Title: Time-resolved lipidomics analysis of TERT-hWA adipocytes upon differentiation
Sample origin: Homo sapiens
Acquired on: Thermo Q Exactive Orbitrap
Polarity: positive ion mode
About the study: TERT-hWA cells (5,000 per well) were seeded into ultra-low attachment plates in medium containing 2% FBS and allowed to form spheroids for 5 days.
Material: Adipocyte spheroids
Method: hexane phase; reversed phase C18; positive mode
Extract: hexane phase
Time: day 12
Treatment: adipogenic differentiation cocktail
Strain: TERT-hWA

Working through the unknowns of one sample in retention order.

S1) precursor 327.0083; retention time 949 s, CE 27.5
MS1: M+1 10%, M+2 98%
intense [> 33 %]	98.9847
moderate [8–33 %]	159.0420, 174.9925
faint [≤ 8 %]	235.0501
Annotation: Best ion formula, uncertain: C9H19Cl3O4P+.

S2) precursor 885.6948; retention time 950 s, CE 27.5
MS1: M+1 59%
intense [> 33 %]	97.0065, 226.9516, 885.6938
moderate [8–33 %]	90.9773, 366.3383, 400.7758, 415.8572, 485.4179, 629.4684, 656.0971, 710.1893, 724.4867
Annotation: Ion formula C53H98KO7+; adduct and structure open. This ion alone may not settle the call. Some main peaks are unassigned, so the spectrum may be mixed.

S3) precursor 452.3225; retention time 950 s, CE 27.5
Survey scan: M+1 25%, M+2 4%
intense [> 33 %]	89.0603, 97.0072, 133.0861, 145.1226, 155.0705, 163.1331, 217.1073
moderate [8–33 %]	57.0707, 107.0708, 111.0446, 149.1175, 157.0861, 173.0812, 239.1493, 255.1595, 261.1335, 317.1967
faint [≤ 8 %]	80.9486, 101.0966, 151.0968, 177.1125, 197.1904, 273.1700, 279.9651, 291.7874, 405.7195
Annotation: Likely Bis[2-(2-butoxyethoxy)ethyl] hexandioate, CCCCOCCOCCOC(=O)CCCCC(=O)OCCOCCOCCCC (C22H42O8, [M+NH4]+). (p = 0.72).
Assigned peaks: 239.1493 C10H23O6+; 217.1073 C10H17O5+; 197.1904 C13H25O+; 177.1125 C8H17O4+; 173.0812 C8H13O4+; 163.1331 C8H19O3+ (piece *OCCOCCOCCCC); 157.0861 C8H13O3+; 155.0705 C8H11O3+; 151.0968 C6H15O4+; 149.1175 C7H17O3+; 145.1226 C8H17O2+ (piece *CCOCCOCCCC); 133.0861 C6H13O3+; 111.0446 C6H7O2+; 107.0708 C4H11O3+; 101.0966 C6H13O+ (piece *CCOCCCC); 89.0603 C4H9O2+; 57.0707 C4H9+ (piece *CCCC)
Ranked candidates for C22H42O8 [M+NH4]+: Bis[2-(2-butoxyethoxy)ethyl] hexandioate, CCCCOCCOCCOC(=O)CCCCC(=O)OCCOCCOCCCC 72%; none of these 28%
